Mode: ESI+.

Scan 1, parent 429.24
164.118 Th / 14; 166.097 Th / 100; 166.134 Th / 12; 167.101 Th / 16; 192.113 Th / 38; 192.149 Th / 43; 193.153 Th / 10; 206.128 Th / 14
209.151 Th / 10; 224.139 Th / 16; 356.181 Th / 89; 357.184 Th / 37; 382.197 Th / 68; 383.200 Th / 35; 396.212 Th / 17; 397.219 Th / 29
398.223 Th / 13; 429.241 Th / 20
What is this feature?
Small ions: 166.134 C9H16N3+, 166.097 C8H12N3O+, 164.118 C9H14N3+. Observed at 3.0 min.

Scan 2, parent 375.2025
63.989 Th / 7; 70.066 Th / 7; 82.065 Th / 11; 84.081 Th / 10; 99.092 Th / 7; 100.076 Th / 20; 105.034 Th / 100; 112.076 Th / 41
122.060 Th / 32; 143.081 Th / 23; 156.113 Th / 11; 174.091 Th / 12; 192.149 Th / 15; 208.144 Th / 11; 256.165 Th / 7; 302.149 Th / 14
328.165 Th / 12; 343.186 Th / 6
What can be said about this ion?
Small ions: 156.113 C7H14N3O+, 143.081 C6H11N2O2+, 100.076 C5H10NO+, 99.092 C5H11N2+, 84.081 C5H10N+, 82.065 C5H8N+, 70.066 C4H8N+. Observed at 3.0 min.

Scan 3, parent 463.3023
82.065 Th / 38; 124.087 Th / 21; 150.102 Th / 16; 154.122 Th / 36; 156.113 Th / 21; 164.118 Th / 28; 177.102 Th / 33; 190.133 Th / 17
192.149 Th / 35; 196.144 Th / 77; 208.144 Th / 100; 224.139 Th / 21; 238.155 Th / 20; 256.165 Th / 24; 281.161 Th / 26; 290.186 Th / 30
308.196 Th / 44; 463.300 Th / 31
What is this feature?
Small ions: 164.118 C9H14N3+, 156.113 C7H14N3O+, 150.102 C8H12N3+, 124.087 C6H10N3+, 82.065 C5H8N+. Observed at 3.0 min.

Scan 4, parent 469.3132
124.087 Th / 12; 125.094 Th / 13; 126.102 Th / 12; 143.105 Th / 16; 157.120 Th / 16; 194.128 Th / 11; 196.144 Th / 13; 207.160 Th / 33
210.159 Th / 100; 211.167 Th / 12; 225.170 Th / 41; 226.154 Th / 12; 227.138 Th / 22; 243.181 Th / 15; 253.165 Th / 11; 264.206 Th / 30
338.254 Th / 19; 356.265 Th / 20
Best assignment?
Small ions: 126.102 C6H12N3+, 124.087 C6H10N3+. Observed at 3.0 min.

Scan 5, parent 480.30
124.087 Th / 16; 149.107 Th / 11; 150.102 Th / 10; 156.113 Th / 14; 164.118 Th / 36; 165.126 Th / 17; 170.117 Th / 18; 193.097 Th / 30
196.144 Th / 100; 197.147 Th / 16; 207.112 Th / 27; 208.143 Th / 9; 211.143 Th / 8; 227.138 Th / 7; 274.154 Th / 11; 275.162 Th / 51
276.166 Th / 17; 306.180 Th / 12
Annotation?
Small ions: 156.113 C7H14N3O+, 150.102 C8H12N3+, 149.107 C9H13N2+, 124.087 C6H10N3+. Observed at 3.0 min.

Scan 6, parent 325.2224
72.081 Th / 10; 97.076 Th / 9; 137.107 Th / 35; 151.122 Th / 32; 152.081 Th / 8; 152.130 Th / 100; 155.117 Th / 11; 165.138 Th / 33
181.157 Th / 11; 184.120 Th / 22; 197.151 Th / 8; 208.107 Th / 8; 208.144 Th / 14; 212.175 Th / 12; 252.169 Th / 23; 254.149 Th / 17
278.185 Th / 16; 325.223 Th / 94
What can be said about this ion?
Small ions: 152.081 C7H10N3O+, 151.122 C9H15N2+, 137.107 C8H13N2+, 97.076 C5H9N2+, 72.081 C4H10N+. Observed at 3.0 min.

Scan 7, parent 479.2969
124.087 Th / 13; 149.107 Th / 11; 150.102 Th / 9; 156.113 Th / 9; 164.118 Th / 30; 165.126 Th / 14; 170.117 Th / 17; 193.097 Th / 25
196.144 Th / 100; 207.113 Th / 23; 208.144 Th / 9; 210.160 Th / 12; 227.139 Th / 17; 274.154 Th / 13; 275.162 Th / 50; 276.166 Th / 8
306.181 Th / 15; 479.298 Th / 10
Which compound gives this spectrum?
Small ions: 164.118 C9H14N3+, 156.113 C7H14N3O+, 150.102 C8H12N3+, 124.087 C6H10N3+. Observed at 3.0 min.

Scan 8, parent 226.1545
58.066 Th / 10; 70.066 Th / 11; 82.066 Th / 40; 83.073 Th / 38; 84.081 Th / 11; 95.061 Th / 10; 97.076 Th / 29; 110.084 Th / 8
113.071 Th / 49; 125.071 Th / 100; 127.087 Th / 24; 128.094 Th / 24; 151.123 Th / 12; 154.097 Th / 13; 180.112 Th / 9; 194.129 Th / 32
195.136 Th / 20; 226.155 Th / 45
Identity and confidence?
Small ions: 154.097 C7H12N3O+, 151.123 C9H15N2+, 113.071 C5H9N2O+, 97.076 C5H9N2+, 95.061 C5H7N2+, 84.081 C5H10N+, 82.066 C5H8N+, 70.066 C4H8N+, 58.066 C3H8N+. Observed at 3.0 min.

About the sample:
Source: Euphorbiaceae
Mass spectrometer: Q-Exactive Plus
Preparation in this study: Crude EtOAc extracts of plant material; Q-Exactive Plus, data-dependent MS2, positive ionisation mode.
Extract: ethyl acetate
Setting: New Caledonia
Method: Q-Exactive Plus, ddMS2, positive mode
Material: plant crude extract
Data set: New Caledonian Euphorbiaceae part1
Keywords: euphorbiaceae, new-caledonia
